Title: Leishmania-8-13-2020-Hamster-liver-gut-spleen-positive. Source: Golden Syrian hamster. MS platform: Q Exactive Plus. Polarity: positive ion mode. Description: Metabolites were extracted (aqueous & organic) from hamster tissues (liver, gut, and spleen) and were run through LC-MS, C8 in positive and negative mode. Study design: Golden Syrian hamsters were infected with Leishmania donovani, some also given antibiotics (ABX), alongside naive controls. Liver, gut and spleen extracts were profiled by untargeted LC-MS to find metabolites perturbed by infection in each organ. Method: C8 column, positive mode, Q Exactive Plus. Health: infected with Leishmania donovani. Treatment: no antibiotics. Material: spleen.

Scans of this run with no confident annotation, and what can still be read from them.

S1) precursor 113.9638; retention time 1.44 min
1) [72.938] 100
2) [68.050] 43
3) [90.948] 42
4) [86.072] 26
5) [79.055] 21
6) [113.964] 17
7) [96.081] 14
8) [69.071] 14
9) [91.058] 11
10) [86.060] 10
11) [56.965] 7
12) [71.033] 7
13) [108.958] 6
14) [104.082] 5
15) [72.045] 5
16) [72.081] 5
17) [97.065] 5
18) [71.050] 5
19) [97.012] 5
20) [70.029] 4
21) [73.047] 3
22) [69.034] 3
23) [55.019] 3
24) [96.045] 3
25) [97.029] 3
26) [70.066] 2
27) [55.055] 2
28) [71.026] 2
Probably not a sample metabolite as such: iron adduct ion, FeC2H4NO+. (p = 0.97)

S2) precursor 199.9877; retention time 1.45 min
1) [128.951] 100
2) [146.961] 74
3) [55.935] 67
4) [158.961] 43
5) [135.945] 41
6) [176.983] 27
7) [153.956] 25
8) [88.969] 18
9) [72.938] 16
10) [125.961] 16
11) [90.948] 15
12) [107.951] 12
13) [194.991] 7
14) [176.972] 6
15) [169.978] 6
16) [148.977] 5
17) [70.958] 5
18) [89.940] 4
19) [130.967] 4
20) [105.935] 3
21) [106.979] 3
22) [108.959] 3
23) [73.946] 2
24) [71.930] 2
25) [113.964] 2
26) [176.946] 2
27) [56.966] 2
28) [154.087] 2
Likely inorganic or metal-containing ion. (p = 0.80)

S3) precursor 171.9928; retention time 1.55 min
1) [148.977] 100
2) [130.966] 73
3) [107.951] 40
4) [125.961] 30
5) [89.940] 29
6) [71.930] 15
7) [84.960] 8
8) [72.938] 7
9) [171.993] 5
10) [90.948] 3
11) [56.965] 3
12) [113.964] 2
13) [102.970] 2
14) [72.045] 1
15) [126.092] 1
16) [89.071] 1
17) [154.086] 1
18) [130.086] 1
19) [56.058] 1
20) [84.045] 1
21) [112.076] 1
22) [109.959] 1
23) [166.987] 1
Likely inorganic or metal-containing ion. (p = 0.80)

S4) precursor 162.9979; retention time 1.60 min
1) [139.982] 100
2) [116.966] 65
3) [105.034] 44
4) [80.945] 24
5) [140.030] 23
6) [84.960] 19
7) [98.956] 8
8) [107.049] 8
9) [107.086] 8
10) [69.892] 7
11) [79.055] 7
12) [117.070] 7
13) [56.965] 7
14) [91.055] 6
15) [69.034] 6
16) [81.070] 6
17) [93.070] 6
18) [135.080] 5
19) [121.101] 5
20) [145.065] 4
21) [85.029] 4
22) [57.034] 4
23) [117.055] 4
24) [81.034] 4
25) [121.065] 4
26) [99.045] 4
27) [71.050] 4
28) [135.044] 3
Likely inorganic or metal-containing ion. This scan alone may not settle the call. (p = 0.78)

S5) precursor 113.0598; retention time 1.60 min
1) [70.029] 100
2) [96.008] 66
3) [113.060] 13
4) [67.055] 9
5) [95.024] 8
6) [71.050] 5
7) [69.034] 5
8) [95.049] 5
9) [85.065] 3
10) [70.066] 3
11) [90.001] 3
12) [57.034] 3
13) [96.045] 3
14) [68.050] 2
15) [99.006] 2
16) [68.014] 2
C6H9O2+; most likely C6H8O2 as [M+H]+. No structure assigned.

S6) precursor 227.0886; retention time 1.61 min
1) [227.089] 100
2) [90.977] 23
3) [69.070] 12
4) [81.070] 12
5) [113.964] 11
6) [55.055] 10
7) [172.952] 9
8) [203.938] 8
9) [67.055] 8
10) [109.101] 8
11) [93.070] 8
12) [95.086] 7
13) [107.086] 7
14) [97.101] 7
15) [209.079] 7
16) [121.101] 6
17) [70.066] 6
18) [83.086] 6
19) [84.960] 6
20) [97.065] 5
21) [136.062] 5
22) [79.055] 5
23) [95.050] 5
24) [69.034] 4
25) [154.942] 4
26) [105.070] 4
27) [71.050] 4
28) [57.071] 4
Losses from the precursor: H2O to 209.079. Small ions: 97.101 C7H13+, 95.086 C7H11+, 83.086 C6H11+, 81.070 C6H9+, 71.050 C4H7O+, 69.070 C5H9+, 69.034 C4H5O+, 67.055 C5H7+, 57.071 C4H9+, 55.055 C4H7+.

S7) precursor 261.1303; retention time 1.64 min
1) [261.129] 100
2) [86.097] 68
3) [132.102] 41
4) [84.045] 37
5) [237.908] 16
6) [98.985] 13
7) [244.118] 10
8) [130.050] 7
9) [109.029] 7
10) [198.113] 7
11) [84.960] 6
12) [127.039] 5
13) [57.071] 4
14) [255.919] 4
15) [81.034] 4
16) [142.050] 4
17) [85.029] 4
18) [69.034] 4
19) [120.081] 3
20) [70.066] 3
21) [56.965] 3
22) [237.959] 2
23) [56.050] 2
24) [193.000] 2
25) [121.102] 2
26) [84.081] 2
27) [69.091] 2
Likely inorganic or metal-containing ion. This scan alone may not settle the call. (p = 0.78)

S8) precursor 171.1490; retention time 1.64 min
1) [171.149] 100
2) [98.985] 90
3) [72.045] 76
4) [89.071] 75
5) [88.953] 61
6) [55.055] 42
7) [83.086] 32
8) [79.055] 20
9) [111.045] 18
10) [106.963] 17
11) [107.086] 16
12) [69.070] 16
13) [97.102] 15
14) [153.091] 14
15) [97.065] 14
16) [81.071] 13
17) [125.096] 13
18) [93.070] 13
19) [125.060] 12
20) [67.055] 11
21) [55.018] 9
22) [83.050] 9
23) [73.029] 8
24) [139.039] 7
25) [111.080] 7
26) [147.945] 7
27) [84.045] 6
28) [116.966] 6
C9H19N2O+; most likely C9H18N2O as [M+H]+. No structure assigned. This scan alone may not settle the call. (p = 0.72).
Peaks: 171.149: precursor; 125.096: C8H13O+ (CH6N2 lost); 111.080: C7H11O+ (C2H8N2 lost); 107.086: C8H11+ (CH8N2O lost); 97.102: C7H13+ (C2H6N2O lost); 97.065: C6H9O+ (C3H10N2 lost); 93.070: C7H9+ (C2H10N2O lost); 89.071: C3H9N2O+ (C6H10 lost); 84.045: C4H6NO+ (C5H13N lost); 83.086: C6H11+ (C3H8N2O lost); 83.050: C5H7O+ (C4H12N2 lost); 81.071: C6H9+ (C3H10N2O lost); 79.055: C6H7+ (C3H12N2O lost); 72.045: C3H6NO+ (C6H13N lost); 69.070: C5H9+ (C4H10N2O lost); 67.055: C5H7+ (C4H12N2O lost); 55.055: C4H7+ (C5H12N2O lost); 55.018: C3H3O+ (C6H16N2 lost)

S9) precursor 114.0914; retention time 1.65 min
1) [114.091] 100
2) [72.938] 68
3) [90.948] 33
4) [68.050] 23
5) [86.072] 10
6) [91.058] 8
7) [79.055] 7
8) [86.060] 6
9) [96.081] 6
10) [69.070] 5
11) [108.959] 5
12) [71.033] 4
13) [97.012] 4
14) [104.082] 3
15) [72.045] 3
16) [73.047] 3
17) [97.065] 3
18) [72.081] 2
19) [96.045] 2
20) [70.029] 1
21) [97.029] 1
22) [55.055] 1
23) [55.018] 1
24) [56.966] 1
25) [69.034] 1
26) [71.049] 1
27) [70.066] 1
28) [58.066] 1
C6H12NO+; most likely C6H11NO as [M+H]+. No structure assigned.

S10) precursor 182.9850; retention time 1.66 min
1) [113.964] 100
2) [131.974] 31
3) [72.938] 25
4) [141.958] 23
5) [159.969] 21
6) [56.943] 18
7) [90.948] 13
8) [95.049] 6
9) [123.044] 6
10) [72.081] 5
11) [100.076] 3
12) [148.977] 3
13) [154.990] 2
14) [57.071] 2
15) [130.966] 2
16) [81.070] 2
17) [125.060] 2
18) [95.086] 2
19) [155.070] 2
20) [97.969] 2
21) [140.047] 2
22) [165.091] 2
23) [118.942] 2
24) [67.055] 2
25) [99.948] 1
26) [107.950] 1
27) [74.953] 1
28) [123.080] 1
Likely inorganic or metal-containing ion. (p = 0.80)

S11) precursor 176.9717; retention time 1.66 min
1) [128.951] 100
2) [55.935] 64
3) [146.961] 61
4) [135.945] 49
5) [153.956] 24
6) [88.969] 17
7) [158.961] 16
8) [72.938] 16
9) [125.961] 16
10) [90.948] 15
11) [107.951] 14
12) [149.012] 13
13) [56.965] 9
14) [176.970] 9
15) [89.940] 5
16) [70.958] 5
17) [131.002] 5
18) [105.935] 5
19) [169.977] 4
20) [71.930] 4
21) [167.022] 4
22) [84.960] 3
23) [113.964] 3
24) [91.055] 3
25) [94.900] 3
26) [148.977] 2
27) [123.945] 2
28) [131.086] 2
Likely inorganic or metal-containing ion. (p = 0.80)

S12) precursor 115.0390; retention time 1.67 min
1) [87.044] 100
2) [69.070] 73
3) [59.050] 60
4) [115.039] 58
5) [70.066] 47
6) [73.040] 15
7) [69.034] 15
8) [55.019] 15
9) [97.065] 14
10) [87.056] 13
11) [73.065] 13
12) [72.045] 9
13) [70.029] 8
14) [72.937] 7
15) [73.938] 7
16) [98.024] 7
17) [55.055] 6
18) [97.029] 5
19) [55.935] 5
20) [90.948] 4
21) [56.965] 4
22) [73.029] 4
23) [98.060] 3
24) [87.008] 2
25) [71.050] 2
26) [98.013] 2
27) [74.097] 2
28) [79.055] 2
Losses from the precursor: CO to 87.044, CH2O2 to 69.034, C2H4O2 to 55.019. Small ions: 97.029 C5H5O2+, 87.044 C4H7O2+, 73.040 C2H5N2O+, 70.029 C3H4NO+, 69.034 C4H5O+, 59.050 C3H7O+, 55.055 C4H7+, 55.019 C3H3O+.

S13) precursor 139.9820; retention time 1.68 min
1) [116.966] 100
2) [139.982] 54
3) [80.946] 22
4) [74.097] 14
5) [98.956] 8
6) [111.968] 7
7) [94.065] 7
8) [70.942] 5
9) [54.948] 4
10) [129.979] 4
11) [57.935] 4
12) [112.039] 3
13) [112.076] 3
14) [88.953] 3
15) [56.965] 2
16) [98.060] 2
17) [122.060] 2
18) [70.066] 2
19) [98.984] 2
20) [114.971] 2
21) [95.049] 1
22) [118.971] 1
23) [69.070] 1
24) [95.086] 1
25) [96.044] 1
Likely inorganic or metal-containing ion. (p = 0.80)

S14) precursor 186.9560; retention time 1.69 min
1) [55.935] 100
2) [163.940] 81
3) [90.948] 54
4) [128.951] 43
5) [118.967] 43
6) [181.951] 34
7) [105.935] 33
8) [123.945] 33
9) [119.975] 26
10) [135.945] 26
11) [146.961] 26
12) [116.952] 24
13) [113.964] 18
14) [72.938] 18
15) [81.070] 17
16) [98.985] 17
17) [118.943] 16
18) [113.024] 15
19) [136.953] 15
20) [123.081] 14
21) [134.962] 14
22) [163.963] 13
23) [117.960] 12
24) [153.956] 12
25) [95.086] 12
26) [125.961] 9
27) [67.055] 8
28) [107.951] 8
Likely inorganic or metal-containing ion. (p = 0.80)

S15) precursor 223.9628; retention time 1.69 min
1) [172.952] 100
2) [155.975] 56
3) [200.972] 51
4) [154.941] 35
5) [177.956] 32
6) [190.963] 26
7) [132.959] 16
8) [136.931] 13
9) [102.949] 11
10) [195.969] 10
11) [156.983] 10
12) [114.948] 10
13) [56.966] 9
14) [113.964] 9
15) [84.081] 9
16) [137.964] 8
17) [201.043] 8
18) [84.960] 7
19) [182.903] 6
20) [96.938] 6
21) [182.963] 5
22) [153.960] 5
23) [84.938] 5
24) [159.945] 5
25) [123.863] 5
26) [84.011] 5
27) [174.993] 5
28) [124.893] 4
Likely inorganic or metal-containing ion. (p = 0.80)

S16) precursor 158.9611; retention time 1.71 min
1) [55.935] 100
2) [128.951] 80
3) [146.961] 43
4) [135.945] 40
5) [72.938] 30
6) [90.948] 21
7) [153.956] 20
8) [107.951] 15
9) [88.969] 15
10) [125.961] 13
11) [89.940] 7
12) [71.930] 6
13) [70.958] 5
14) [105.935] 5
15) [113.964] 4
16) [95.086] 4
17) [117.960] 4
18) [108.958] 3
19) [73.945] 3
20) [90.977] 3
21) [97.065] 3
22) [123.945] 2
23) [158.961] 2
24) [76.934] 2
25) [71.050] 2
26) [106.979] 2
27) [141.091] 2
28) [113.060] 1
Likely inorganic or metal-containing ion. (p = 0.80)

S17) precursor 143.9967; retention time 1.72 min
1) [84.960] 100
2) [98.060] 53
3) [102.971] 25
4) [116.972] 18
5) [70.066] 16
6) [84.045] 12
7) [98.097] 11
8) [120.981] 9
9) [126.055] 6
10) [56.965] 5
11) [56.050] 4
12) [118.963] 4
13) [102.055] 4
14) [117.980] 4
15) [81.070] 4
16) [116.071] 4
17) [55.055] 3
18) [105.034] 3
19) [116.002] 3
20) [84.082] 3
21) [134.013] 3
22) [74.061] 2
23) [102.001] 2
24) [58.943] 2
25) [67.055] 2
Probably not a sample metabolite as such: calcium adduct ion, CaC4H5N2Na+. This scan alone may not settle the call. (p = 0.78)

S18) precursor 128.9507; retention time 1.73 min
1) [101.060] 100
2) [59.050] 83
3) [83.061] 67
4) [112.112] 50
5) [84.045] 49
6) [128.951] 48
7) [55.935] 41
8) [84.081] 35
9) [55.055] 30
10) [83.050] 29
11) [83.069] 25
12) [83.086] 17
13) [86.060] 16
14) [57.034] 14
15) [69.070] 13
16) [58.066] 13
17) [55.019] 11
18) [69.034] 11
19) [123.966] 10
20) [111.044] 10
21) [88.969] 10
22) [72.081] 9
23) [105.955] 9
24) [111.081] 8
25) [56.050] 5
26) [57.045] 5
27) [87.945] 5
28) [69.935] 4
Unassigned.

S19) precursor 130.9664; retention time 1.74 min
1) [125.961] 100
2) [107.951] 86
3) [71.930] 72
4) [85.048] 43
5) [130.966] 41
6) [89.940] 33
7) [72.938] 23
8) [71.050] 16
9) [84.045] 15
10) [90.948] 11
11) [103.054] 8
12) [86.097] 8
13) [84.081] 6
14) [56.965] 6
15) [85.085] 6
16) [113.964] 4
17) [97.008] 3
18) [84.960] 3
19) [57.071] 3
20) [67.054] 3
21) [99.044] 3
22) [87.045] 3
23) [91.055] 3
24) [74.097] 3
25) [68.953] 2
Likely inorganic or metal-containing ion. (p = 0.80)
